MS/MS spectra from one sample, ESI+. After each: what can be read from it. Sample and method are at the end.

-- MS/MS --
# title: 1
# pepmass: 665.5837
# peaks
115.0857 1000 "C5H11N2O+"
115.1202 231
116.0703 222 "C5H10NO2+"
135.1189 237
141.0564 226 "C10H7N+•"
175.1489 161 "C13H19+"
188.1224 191
265.2531 147 "C18H33O+"
277.1798 151 "C17H25O3+"
280.2657 405 "C18H34NO+"
281.2682 161
307.2924 176
311.1328 187
333.2909 354 "C21H37N2O+"
351.2984 461 "C21H39N2O2+"
352.2814 375
352.3160 237
353.2906 164
354.2923 157 "C25H38O+•"
369.3087 585 "C21H41N2O3+"
370.3195 271
387.3217 262 "C21H43N2O4+"
608.4104 216
630.6129 254
648.6351 155
649.6450 237
663.6678 214
665.5844 476 "precursor"
Call: Ion formula probably C40H77N2O5+. A better scan would help confirm this. Estimated probability 0.82. It comes off at 563 s.
Candidates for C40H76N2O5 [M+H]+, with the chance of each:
  0.10 CCCCCCCCCCCCCC(CC(=O)NC(CCCN)C(=O)O)OC(=O)CCCCCCCCCC1CC1CCCCCC
  0.07 CCCCCCCCCC=CCCCCCCCC(=O)OC(CCCCCCCC)CCCCCCC(=O)NC(CCCN)C(=O)O
  0.03 CCCCCCCCC=CCCCCCCCC(=O)OC(CCCCCCCC)CCCCCCCC(=O)NC(CCCN)C(=O)O
  0.80 other

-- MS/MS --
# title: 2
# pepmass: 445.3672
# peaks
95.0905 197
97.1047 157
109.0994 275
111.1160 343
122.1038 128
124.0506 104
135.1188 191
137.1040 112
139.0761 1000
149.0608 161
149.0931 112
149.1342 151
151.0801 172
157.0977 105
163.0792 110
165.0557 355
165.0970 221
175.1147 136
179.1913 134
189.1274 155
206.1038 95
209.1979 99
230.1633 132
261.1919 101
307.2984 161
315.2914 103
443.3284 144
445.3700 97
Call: Ion formula probably C29H49O3+. It comes off at 543 s.

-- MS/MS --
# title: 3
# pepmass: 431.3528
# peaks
137.0638 252
149.0603 128 "C9H9O2+"
149.0977 104
151.0764 704 "C9H11O2+"
151.1051 99
161.0571 151
165.0584 317
165.0922 705 "C10H13O2+"
167.0711 1000 "C9H11O3+"
168.0761 104
175.0761 89 "C11H11O2+"
177.0966 99
179.1012 65
187.1115 82 "C13H15O+"
189.1663 70
190.1358 67
191.1084 113 "C12H15O2+"
192.0852 69
193.0874 328 "C11H13O3+"
201.1254 91
203.1082 99 "C13H15O2+"
205.1275 126
207.1044 171
221.1164 232 "C13H17O3+"
273.1824 109
403.3560 68 "C27H47O2+ (CO lost)"
429.2882 91
431.3526 96 "precursor"
Call: Ion formula probably C28H47O3+. Estimated probability 0.72. It comes off at 556 s.
Candidates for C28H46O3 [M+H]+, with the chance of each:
  0.11 CC1=C(C)C2=C(CCC(C)(CCCC(C)CCCC(C)CCCC(C)C)O2)C(=O)C1=O
  0.06 CC(=CCC1=C(O)C(C)=C(C)C(=O)C1=O)CCCC(C)CCCC(C)CCCC(C)C
  0.05 Cc1c(O)cc2c(c1C)OC(C)(CCCC(C)CCCC(C)CCCC(C)C)CC2=O
  0.03 Cc1c(O)cc2c(c1C=O)OC(C)(CCCC(C)CCCC(C)CCCC(C)C)CC2
  0.75 other

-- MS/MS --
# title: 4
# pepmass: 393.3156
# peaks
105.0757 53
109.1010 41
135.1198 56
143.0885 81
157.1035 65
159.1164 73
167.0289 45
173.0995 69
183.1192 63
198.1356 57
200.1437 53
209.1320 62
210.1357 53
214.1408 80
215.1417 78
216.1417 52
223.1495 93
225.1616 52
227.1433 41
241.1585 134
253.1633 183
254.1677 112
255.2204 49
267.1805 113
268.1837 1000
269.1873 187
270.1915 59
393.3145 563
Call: Ranked ion formulas (unconfirmed): C28H41O+ (43% of fragment height). Under C28H41O+: peaks explained: 241.1585 C17H21O+, 227.1433 C16H19O+, 223.1495 C17H19+, 215.1417 C15H19O+, 209.1320 C16H17+, 159.1164 C12H15+, 109.1010 C8H13+. It comes off at 541 s.

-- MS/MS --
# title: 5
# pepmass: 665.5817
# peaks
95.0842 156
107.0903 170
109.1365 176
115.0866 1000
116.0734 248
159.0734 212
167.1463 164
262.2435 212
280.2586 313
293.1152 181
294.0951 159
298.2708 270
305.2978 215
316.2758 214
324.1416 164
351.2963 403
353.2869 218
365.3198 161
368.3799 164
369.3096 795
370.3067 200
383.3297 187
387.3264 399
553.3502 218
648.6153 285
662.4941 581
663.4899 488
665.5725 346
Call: Ion formula probably C40H77N2O5+. It comes off at 562 s.

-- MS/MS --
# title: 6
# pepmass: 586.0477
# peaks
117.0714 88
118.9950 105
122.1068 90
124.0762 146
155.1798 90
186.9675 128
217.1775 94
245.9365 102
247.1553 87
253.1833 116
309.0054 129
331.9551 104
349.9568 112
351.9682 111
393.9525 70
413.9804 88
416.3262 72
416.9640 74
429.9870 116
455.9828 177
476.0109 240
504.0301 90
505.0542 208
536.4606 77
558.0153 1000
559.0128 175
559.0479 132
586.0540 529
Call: Precursor loses C2H4 to 558.0153. Fragments with one fitting formula: 155.1798 C11H23+. It comes off at 564 s.

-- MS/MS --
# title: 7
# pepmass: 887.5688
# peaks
156.0606 105
217.1098 92
273.1322 85
326.1666 87 "C22H20N3+"
416.0292 86
423.2771 100
479.2640 88 "C27H35N4O4+"
531.2474 215 "C31H35N2O6+"
532.2430 125 "C30H34N3O6+"
548.2319 90
549.2696 146 "C30H37N4O6+"
550.2626 94 "C35H36NO5+"
559.2440 99 "C37H35O5+"
560.2535 153 "C35H34N3O4+"
591.2610 1000 "C35H35N4O5+"
592.2611 716 "C36H36N2O6+•"
593.2817 110 "C37H39NO6+•"
607.2576 113 "C35H35N4O6+"
608.2593 159 "C35H36N4O6+•"
609.2681 868 "C35H37N4O6+"
610.2693 311
611.2828 111 "C35H39N4O6+"
807.6254 89
869.5312 113 "C55H71N3O6+•"
869.5753 149
870.5728 96
885.5707 132
887.5702 327 "precursor"
Call: Ion formula probably C55H75N4O6+. Estimated probability 0.53. It comes off at 538 s.
Candidates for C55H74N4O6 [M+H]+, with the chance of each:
  0.20 Bacteriochlorophyll B, CC=C1c2cc3[nH]c4c(c3C)C(=O)C(C(=O)OC)c4c3nc(cc4[nH]c(cc(n2)C1C)c(C(C)=O)c4C)C(C)C3CCC(=O)OCC=C(C)CCCC(C)CCCC(C)CCCC(C)C
  0.03 C=Cc1c2[nH]c(c1C)C=C1NC(=C3c4[nH]c(c(C)c4C(=O)C3C(=O)OC)C=c3[nH]c(c(C=O)c3CC)=C2)C(CCC(=O)OCC=C(C)CCCC(C)CCCC(C)CCCC(C)C)C1C
  0.77 other

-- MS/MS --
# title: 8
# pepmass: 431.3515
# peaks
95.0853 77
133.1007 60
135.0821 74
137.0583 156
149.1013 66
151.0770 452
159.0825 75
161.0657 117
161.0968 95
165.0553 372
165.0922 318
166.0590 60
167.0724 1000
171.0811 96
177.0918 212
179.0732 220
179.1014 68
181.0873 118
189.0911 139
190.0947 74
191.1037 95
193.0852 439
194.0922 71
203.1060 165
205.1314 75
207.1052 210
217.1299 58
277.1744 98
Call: Ion formula probably C28H47O3+. A better scan would help confirm this. Much of the strong signal is not assigned to this ion. It comes off at 555 s.

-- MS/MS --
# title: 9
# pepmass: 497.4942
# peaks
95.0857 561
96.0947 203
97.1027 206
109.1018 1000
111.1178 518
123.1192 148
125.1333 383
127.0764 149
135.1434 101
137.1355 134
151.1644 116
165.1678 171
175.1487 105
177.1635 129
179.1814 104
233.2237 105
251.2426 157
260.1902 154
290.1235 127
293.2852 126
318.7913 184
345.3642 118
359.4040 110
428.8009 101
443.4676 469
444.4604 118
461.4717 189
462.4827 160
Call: Ranked ion formulas (unconfirmed): C32H65O3+ (48% of fragment height). The first would be C32H64O3 as [M+H]+. Under C32H65O3+: fragments: 461.4717 C32H61O+, 177.1635 C13H21+, 175.1487 C13H19+, 127.0764 C7H11O2+, 125.1333 C9H17+, 111.1178 C8H15+, 109.1018 C8H13+, 95.0857 C7H11+. Precursor loses 2 H2O to 461.4717. It comes off at 556 s.

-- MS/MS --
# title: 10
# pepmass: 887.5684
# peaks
475.2148 23
531.2408 161 "C33H31N4O3+"
532.2294 46
541.2447 22
547.2461 22
548.2391 53
549.2460 84 "C33H33N4O4+"
550.2629 48 "C35H36NO5+"
559.2301 63 "C34H31N4O4+"
560.2304 56
590.2467 35
591.2599 1000 "C35H35N4O5+"
592.2601 378 "C36H36N2O6+•"
593.2763 66 "C35H37N4O5+"
607.2598 84 "C35H35N4O6+"
608.2610 187 "C35H36N4O6+•"
609.1765 30
609.2670 512 "C35H37N4O6+"
610.2715 185
611.2827 77 "C35H39N4O6+"
828.5884 22
869.5555 61 "C55H73N4O5+ (H2O lost)"
870.5529 39
887.5613 181 "precursor"
Call: Ion formula probably C55H75N4O6+. A better scan would help confirm this. Estimated probability 0.67. It comes off at 541 s.
Candidates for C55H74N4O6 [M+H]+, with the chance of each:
  0.12 Bacteriochlorophyll B, CC=C1c2cc3[nH]c4c(c3C)C(=O)C(C(=O)OC)c4c3nc(cc4[nH]c(cc(n2)C1C)c(C(C)=O)c4C)C(C)C3CCC(=O)OCC=C(C)CCCC(C)CCCC(C)CCCC(C)C
  0.88 other

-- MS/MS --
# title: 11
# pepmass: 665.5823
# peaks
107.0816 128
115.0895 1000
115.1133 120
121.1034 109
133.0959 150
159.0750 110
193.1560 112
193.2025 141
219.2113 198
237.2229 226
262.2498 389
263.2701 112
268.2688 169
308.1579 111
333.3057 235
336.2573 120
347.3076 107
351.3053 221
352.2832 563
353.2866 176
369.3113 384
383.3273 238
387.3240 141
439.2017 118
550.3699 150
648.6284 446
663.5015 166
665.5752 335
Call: Ion formula probably C40H77N2O5+. A better scan would help confirm this. It comes off at 561 s.

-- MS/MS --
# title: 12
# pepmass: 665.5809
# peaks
115.0874 1000 "C5H11N2O+"
116.0693 149
133.0973 177 "C5H13N2O2+"
171.1139 98 "C8H15N2O2+"
192.1071 100
201.0878 106 "C8H13N2O4+"
220.0955 152 "C12H14NO3+"
262.2540 130 "C18H32N+"
277.2260 104 "C17H29N2O+"
278.1402 175 "C15H20NO4+"
280.2657 159 "C18H34NO+"
333.2836 178
351.3051 306 "C26H39+"
352.2831 313 "C21H38NO3+"
366.3028 98 "C22H40NO3+"
369.3096 181 "C21H41N2O3+"
380.2086 234
383.3370 139
385.3074 136 "C21H41N2O4+"
387.3287 223
440.2301 137
492.3342 168
552.3550 280
558.2842 112
605.4770 101
622.0420 101
647.5735 127 "C40H75N2O4+ (H2O lost)"
663.5471 137
Call: Ion formula probably C40H77N2O5+. Estimated probability 0.60. It comes off at 553 s.
Candidates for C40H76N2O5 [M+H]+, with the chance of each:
  0.06 CCCCCCCCCCCCCC(CC(=O)NC(CCCN)C(=O)O)OC(=O)CCCCCCCCCC1CC1CCCCCC
  0.05 CCCCCCCCCC=CCCCCCCCC(=O)OC(CCCCCCCC)CCCCCCC(=O)NC(CCCN)C(=O)O
  0.89 other

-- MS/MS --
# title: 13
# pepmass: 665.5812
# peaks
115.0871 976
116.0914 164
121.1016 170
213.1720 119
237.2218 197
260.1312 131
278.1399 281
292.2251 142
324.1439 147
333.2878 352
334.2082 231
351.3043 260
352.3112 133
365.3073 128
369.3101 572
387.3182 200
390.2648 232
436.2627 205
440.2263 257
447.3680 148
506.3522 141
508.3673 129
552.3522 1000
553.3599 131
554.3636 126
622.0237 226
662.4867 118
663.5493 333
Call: Ion formula probably C40H77N2O5+. A better scan would help confirm this. It comes off at 551 s.

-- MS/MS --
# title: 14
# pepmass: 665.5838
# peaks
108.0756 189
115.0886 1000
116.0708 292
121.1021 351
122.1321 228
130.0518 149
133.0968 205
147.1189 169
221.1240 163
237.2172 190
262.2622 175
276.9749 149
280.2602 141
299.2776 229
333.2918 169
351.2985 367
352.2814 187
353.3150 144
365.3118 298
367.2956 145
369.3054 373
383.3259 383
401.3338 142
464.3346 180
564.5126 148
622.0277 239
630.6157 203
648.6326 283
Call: Ion formula probably C40H77N2O5+. A better scan would help confirm this. Much of the strong signal is not assigned to this ion. It comes off at 559 s.

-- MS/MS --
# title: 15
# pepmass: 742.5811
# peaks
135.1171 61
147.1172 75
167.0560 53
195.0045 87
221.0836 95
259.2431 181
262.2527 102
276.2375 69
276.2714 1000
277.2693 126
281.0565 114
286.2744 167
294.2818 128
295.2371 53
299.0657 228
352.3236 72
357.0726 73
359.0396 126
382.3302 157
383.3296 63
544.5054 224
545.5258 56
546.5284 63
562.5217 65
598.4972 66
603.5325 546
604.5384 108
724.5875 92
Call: Ion formula probably C42H80NO9+. It comes off at 545 s.

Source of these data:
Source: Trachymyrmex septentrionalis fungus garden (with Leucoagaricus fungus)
MS platform: maXis
Sample metadata: health: healthy; latitude and longitude as deposited: 35.86 N, 78.76 W; method: UPLC C18 reversed phase, maXis Q-TOF, ESI positive; setting: North Carolina (colony collection site); extract: dichloromethane-methanol 2:1; material: fungus garden
Study: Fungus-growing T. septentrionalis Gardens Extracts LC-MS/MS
